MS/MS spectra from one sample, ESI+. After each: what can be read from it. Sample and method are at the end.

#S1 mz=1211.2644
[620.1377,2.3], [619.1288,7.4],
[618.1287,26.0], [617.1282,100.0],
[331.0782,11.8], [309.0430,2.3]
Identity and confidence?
Ion formula C60H52NaO26+; adduct and structure open. Much of the strong signal is not assigned to this ion. tR 4.7 min.

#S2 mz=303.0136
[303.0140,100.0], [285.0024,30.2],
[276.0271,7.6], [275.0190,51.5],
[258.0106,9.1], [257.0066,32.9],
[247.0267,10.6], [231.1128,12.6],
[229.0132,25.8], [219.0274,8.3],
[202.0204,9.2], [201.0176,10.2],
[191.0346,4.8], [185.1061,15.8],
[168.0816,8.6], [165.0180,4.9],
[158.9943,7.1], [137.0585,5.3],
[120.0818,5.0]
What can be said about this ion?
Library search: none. Formula: undetermined. Neutral losses: H2O to 285.0024, CO to 275.0190, C2H2O3 to 229.0132. tR 3.9 min.

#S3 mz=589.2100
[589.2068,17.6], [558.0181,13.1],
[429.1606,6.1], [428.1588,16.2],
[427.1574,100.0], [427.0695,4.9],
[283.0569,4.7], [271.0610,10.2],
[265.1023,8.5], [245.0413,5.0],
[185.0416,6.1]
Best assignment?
Ion C24H38NaO15+, likely [M+Na]+ of C24H38O15; structure open. tR 3.5 min.
Annotated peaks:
  185.0416 = C6H10NaO5+
  265.1023 = C21H13+
  271.0610 = C15H11O5+
  427.0695 = C12H20NaO15+
  427.1574 = C18H28NaO10+
  589.2068 = C24H38NaO15+ (precursor)
Chance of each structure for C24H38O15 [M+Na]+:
  CC(=CC=CCC(C)C(O)CC(=O)O)C(=O)OCC1OC(OC2(CO)OC(CO)C(O)C2O)C(O)C(O)C1O 0.13
  something else 0.87

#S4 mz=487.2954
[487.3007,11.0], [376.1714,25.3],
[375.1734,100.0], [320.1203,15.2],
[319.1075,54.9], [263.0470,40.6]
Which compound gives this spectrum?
Tentatively CC(C)(C)c1cc2c(c(C(C)(C)C)c1)OP(=O)(O)Oc1c(cc(C(C)(C)C)cc1C(C)(C)C)C2 (C29H43O4P, [M+H]+). Likely class: Organic phosphoric acids and derivatives. tR 8.2 min.
Annotated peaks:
  263.0470 = C13H12O4P+
  375.1734 = C21H28O4P+
  487.3007 = C29H44O4P+ (precursor)
Chance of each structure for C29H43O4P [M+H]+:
  CC(C)(C)c1cc2c(c(C(C)(C)C)c1)OP(=O)(O)Oc1c(cc(C(C)(C)C)cc1C(C)(C)C)C2 0.58
  something else 0.42

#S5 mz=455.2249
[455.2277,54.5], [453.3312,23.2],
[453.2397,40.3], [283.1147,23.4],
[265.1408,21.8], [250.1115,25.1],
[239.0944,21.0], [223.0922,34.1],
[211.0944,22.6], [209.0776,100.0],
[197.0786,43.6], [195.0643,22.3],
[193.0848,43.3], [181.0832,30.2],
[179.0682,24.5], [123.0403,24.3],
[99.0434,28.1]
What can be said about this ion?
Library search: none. Formula: undetermined. tR 11.1 min.

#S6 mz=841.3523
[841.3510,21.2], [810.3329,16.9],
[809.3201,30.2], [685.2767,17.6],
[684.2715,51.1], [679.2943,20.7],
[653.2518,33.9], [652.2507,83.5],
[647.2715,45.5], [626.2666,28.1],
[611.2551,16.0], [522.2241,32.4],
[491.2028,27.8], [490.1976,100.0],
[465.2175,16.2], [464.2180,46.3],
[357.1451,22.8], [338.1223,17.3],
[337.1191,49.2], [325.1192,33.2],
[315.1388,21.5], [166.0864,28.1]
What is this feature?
Tentatively COC(=O)C1C(=O)c2c([nH]c(Cc3[nH]c(C=O)c(C)c3CCOC3OC(CO)C(O)C(O)C3O)c2C)C1c1[nH]c(CC2NC(=O)C(C(O)CO)=C2C)c(C)c1CCC(=O)O or a related isomer (C41H52N4O15, [M+H]+). tR 4.2 min.
Annotated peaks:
  166.0864 = C9H12NO2+
  315.1388 = C22H19O2+
  325.1192 = C18H17N2O4+
  337.1191 = C19H17N2O4+
  357.1451 = C19H21N2O5+
  464.2180 = C26H30N3O5+
  490.1976 = C27H28N3O6+
  522.2241 = C28H32N3O7+
  626.2666 = C24H42N4O15+•
  652.2507 = C33H38N3O11+
  679.2943 = C32H45N3O13+•
  810.3329 = C40H50N4O14+•
  841.3510 = C41H53N4O15+ (precursor)
Chance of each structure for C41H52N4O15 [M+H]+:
  COC(=O)C1C(=O)c2c([nH]c(Cc3[nH]c(C=O)c(C)c3CCOC3OC(CO)C(O)C(O)C3O)c2C)C1c1[nH]c(CC2NC(=O)C(C(O)CO)=C2C)c(C)c1CCC(=O)O 0.69
  something else 0.31

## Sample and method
Source given for the study: food metagenome
Instrument: maXis
Study design: Untargeted metabolomics of food samples from a human diet study, extracted with ethanol and analysed by LC-MS on a QTOF instrument.
Preparation in this study: Ethanol extraction; C18 reversed-phase UPLC with Bruker maXis Impact QTOF mass spectrometry.
Material: food
Extract: ethanol
Method: C18 RP-UPLC, Bruker maXis Impact QTOF
Project: ONR - Human Diet - QTOF
